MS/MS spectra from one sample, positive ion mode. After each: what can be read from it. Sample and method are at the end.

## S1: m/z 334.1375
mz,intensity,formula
70.0658,8,C4H8N+
84.0812,25,C5H10N+
126.8701,4,
140.0323,6,C4H7NNaO3+
213.1238,9,C10H17N2O3+
237.0846,61,C9H14N2NaO4+ loss of C5H7NO
334.1384,100,precursor
Annotation: C14H21N3NaO5+; most likely C14H21N3O5 as [M+Na]+. No structure assigned. Confidence 0.83. Elutes at 48 s.
Candidates for C14H21N3O5 [M+Na]+, with the chance of each: CC(=O)NCC(=O)N1CCCC1C(=O)N1CCCC1C(=O)O (in silico), p=16%; CC(=O)N1CCCC1C(=O)NCC(=O)N1CCCC1C(=O)O, p=5%; CC(NC=O)C(=O)N1CCCC1C(=O)N1CCCC1C(=O)O (in silico), p=4%; not listed, p=75%

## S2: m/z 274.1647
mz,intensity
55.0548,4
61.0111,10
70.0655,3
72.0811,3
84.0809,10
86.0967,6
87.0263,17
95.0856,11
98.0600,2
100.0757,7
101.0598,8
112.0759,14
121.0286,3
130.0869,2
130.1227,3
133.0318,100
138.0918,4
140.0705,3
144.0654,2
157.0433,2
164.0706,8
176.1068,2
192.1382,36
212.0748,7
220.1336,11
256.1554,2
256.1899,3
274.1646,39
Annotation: Ion formula probably C13H24NO5+. The call may need more than this one scan. Elutes at 48 s.

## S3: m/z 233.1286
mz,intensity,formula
53.9964,5,
55.0547,7,C4H7+
70.0655,8,C4H8N+
72.0812,20,C4H10N+
73.0844,8,
74.0603,25,C3H8NO+
84.9598,7,
86.0967,34,C5H12N+
87.0999,25,
133.0762,44,C8H9N2+
134.0597,6,C8H8NO+ loss of C5H9NO
154.1227,7,
172.1339,11,
176.9388,11,
233.1296,100,precursor
Annotation: Ion formula probably C13H17N2O2+. Confidence 0.79. Elutes at 48 s.

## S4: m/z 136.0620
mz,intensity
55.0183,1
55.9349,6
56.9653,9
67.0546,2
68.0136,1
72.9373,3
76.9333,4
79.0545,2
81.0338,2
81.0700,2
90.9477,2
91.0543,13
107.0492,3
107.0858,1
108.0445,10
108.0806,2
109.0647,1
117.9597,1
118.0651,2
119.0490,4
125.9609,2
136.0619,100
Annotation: Ion formula probably C5H6N5+. A better scan would help confirm this. Elutes at 49 s.

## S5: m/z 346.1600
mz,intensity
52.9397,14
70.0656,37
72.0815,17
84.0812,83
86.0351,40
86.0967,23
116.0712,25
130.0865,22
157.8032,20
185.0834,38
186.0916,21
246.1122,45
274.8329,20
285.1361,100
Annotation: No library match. Formula: undetermined. By mass alone: 130.0865 C6H12NO2+, 116.0712 C5H10NO2+, 86.0967 C5H12N+, 84.0812 C5H10N+, 72.0815 C4H10N+, 70.0656 C4H8N+. Elutes at 50 s.

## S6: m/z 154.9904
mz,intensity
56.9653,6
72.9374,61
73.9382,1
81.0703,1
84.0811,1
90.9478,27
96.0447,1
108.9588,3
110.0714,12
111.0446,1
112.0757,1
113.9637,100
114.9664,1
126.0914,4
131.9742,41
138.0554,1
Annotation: Likely inorganic or metal-containing ion. Confidence 0.80. Elutes at 51 s.

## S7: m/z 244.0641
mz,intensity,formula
61.0112,9,C2H5S+
69.0705,3,
69.9757,1,
70.0655,7,C4H8N+
72.0811,4,
84.0443,2,
84.0810,9,C5H10N+
85.0286,3,
86.0965,8,
87.0263,19,C4H7S+
107.8890,2,
128.0699,2,
129.1024,2,
130.0499,10,C5H8NO3+
133.0318,100,C5H9O2S+
198.1121,11,
244.0605,13,
Annotation: C10H14NO4S+; most likely C10H13NO4S as [M+H]+. No structure assigned. A better scan would help confirm this. Confidence 0.72. Elutes at 51 s.

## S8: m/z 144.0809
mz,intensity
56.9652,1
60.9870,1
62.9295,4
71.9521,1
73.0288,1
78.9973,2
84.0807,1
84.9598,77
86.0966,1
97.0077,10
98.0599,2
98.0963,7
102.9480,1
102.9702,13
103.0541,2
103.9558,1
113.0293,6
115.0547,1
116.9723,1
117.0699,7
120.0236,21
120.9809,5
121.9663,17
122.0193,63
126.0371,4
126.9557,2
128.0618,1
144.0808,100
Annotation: Ion formula probably C10H10N+. The call may need more than this one scan. Some main peaks are unassigned, so the spectrum may be mixed. Elutes at 52 s.

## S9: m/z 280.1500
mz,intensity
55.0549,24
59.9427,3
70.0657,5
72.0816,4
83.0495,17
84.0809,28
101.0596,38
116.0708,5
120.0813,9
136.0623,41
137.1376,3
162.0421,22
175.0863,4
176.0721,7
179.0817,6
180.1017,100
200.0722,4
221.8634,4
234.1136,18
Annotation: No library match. Formula: undetermined. By mass alone: 120.0813 C8H10N+, 116.0708 C5H10NO2+, 101.0596 C5H9O2+, 84.0809 C5H10N+, 83.0495 C5H7O+, 55.0549 C4H7+. Elutes at 52 s.

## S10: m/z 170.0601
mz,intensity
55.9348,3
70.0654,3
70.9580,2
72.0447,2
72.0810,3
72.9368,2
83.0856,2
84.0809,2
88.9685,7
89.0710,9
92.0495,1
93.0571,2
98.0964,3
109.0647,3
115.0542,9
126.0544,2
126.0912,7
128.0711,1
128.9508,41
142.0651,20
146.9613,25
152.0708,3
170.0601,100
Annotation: The ion is C11H8NO+. A better scan would help confirm this. Elutes at 53 s.

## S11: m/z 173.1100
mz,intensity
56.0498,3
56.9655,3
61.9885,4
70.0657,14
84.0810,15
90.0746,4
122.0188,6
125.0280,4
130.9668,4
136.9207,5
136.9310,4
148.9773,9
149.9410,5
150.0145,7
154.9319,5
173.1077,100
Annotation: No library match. Formula: undetermined. By mass alone: 84.0810 C5H10N+, 70.0657 C4H8N+, 56.0498 C3H6N+. Elutes at 54 s.

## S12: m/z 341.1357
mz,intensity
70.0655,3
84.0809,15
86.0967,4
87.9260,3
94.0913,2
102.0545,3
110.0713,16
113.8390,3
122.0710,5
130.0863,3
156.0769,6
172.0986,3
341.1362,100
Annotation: Ion formula probably C15H21N2O7+. A better scan would help confirm this. Elutes at 55 s.

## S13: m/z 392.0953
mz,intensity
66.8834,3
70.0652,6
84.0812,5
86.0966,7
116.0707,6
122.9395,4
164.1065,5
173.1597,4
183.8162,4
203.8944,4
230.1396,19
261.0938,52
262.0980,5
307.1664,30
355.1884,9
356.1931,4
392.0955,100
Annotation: Ion formula probably C16H19NNaO9+. This ion alone may not settle the call. Elutes at 56 s.

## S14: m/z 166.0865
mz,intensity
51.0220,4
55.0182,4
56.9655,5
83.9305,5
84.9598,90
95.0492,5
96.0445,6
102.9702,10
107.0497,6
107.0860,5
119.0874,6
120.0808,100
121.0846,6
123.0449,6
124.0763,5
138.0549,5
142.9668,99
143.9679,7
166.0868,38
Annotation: [M+H]+ of C9H11NO2; a weak lead is Phenylalanine, NC(Cc1ccccc1)C(=O)O or something close to it. Elutes at 58 s.

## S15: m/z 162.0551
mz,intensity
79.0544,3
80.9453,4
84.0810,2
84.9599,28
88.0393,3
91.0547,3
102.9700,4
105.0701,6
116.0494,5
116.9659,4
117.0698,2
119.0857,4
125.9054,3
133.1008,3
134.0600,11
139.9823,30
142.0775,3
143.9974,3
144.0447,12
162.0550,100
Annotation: The ion is C9H8NO2+. A better scan would help confirm this. Elutes at 59 s.

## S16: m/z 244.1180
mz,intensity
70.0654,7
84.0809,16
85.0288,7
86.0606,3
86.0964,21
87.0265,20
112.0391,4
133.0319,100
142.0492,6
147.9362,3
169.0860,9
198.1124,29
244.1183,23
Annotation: Ion formula probably C11H18NO5+. Some main peaks are unassigned, so the spectrum may be mixed. Elutes at 60 s.

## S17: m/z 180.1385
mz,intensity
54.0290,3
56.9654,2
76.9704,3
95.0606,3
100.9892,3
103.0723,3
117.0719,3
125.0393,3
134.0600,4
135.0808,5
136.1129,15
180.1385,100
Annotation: Ion formula probably C11H18NO+. Elutes at 60 s.

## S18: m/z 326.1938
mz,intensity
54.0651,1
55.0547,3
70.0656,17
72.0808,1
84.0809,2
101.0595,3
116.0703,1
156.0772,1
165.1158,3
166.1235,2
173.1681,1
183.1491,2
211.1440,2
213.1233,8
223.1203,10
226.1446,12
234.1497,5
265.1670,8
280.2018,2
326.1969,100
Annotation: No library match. Formula: undetermined. By mass alone: 116.0703 C5H10NO2+, 84.0809 C5H10N+, 72.0808 C4H10N+, 70.0656 C4H8N+, 55.0547 C4H7+. Elutes at 62 s.

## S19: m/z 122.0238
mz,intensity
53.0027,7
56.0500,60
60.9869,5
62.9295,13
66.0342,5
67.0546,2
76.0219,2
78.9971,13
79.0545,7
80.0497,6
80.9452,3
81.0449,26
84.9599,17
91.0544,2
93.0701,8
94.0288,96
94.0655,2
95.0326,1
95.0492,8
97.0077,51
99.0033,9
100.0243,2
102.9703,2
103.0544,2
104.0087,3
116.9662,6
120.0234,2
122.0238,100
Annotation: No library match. Formula: undetermined. Neutral losses: CO to 94.0288. By mass alone: 94.0288 C5H4NO+, 66.0342 C4H4N+, 56.0500 C3H6N+. Elutes at 64 s.

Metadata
Source: Mus musculus
Acquired on: Q Exactive
Material: stool
Strain: C57BL/6N
Method: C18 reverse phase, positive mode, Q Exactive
Latitude and longitude as deposited: 42.06 N, 87.67 W
Sleep: sleep deprivation
Treatment: MV
Extract: methanol-water (1:1)
Time: necropsy
Project: ONR Primary - Stool
